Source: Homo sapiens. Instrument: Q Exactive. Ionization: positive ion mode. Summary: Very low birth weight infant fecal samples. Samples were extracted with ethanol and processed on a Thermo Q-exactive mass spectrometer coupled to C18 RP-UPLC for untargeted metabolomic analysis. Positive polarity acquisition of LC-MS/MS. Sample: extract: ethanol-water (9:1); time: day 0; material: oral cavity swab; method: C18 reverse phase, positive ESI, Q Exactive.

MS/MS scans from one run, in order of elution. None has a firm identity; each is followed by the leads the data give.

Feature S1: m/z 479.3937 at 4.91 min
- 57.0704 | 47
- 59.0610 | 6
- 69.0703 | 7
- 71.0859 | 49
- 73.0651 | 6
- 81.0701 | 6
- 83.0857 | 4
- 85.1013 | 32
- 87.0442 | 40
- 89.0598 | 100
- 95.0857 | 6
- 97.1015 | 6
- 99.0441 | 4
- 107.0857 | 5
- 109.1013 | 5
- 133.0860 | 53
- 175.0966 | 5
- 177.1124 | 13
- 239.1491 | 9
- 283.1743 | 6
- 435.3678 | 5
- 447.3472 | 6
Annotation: Tentatively 3,6,9,12,15,18-Hexaoxadotriacontan-1-ol, CCCCCCCCCCCCCCOCCOCCOCCOCCOCCOCCO or a related isomer (C26H54O7, [M+H]+). Class: Organooxygen compounds. Estimated probability 0.64.
Possible structures for C26H54O7 [M+H]+ (probability): 3,6,9,12,15,18-Hexaoxadotriacontan-1-ol, CCCCCCCCCCCCCCOCCOCCOCCOCCOCCOCCO: 0.64 | none of these: 0.36
Peaks: 435.3678 = C24H51O6+ loss of C2H4O | 283.1743 = C12H27O7+ loss of C14H28 | 239.1491 = C10H23O6+ | 175.0966 = C8H15O4+ | 109.1013 = C8H13+ | 107.0857 = C8H11+ | 99.0441 = C5H7O2+ | 97.1015 = C7H13+ | 95.0857 = C7H11+ | 87.0442 = C4H7O2+ | 85.1013 = C6H13+ | 83.0857 = C6H11+ | 81.0701 = C6H9+ | 73.0651 = C4H9O+ | 71.0859 = C5H11+ | 69.0703 = C5H9+ | 57.0704 = C4H9+

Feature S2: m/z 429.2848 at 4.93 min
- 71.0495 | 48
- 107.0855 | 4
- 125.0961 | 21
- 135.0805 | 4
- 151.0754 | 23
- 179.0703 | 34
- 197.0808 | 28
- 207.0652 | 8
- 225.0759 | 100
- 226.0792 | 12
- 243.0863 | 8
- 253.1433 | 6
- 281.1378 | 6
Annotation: C23H41O7+; most likely C23H40O7 as [M+H]+. No structure assigned. Estimated probability 0.89.
Peaks: 253.1433 = C14H21O4+ loss of C9H20O3 | 243.0863 = C11H15O6+ loss of C12H26O | 225.0759 = C11H13O5+ | 207.0652 = C11H11O4+ | 197.0808 = C10H13O4+ | 179.0703 = C10H11O3+ | 151.0754 = C9H11O2+ | 135.0805 = C9H11O+ | 125.0961 = C8H13O+ | 107.0855 = C8H11+ | 71.0495 = C4H7O+

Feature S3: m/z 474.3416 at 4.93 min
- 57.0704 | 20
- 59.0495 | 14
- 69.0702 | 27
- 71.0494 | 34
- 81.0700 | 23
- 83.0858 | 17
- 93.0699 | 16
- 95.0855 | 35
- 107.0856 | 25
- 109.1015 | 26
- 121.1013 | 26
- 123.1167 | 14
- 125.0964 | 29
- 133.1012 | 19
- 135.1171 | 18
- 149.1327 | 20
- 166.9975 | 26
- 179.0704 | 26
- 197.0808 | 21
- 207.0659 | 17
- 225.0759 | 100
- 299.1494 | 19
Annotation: Best ion formula, uncertain: C23H49NNaO7+. This ion alone may not settle the call. Estimated probability 0.53.
Peaks: 197.0808 = C10H13O4+ | 179.0704 = C10H11O3+ | 149.1327 = C11H17+ | 135.1171 = C10H15+ | 133.1012 = C10H13+ | 125.0964 = C8H13O+ | 123.1167 = C9H15+ | 121.1013 = C9H13+ | 109.1015 = C8H13+ | 107.0856 = C8H11+ | 95.0855 = C7H11+ | 93.0699 = C7H9+ | 83.0858 = C6H11+ | 81.0700 = C6H9+ | 71.0494 = C4H7O+ | 69.0702 = C5H9+ | 59.0495 = C3H7O+ | 57.0704 = C4H9+
